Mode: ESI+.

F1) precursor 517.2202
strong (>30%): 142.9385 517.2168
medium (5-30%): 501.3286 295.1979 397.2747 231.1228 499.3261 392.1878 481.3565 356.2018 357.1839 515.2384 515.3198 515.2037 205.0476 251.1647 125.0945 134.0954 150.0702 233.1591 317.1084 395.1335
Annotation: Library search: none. Formula: undetermined. Eluted at 254 s.

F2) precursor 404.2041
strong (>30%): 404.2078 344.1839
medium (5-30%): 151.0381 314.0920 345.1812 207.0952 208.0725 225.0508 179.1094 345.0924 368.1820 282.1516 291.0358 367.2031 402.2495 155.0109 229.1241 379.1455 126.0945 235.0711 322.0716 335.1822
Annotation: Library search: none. Formula: undetermined. Neutral losses: 2 H2O to 368.1820, C2H4O2 to 344.1839. Eluted at 198 s.

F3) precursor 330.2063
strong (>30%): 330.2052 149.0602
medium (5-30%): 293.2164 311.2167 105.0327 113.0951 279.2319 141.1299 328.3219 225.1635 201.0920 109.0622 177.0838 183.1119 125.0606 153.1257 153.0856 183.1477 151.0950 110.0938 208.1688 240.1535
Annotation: Ion formula C20H28NO3+; adduct and structure open. Eluted at 283 s.

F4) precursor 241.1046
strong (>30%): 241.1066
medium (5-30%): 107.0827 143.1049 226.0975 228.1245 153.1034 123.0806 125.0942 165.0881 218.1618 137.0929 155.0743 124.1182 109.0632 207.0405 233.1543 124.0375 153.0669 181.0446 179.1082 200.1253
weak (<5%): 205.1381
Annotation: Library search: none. Formula: undetermined. Neutral losses: C5H8O4 to 109.0632. Eluted at 162 s.

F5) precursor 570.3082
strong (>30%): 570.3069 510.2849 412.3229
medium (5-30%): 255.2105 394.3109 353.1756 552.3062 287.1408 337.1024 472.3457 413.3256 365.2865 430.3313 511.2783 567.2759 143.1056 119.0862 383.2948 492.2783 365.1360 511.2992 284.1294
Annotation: Tentative composition C29H48NO8S+. A better scan would help confirm this. Eluted at 229 s.

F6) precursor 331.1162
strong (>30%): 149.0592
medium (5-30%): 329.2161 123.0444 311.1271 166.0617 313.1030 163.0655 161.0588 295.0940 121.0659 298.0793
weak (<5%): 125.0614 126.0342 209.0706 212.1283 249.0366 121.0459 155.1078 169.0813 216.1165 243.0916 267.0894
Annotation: Tentative composition C18H19O6+. A better scan would help confirm this. Estimated probability 0.87. Eluted at 161 s.
Annotated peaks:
  123.0444 C7H7O2+
  149.0592 C9H9O2+ (C9H10O4 lost)
  161.0588 C10H9O2+ (C8H10O4 lost)

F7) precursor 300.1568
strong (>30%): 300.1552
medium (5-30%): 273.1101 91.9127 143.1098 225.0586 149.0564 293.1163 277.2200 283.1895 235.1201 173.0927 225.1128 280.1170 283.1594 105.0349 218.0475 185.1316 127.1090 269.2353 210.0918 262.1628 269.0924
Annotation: Ion formula C16H23NNaO3+; adduct and structure open. This ion alone may not settle the call. Eluted at 222 s.

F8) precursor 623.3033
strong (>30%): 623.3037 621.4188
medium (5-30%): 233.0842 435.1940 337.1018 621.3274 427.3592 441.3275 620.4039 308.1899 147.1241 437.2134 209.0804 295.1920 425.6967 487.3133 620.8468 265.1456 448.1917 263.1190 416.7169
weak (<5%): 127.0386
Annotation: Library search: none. Formula: undetermined. By mass alone: 147.1241 C5H15N4O+, 127.0386 C6H7O3+. Eluted at 298 s.

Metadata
Source: Homo sapiens
Acquired on: maXis
Material: feces
Project: Danone fermentation study
Keywords: fecal, fermentation, fermented foods
MassIVE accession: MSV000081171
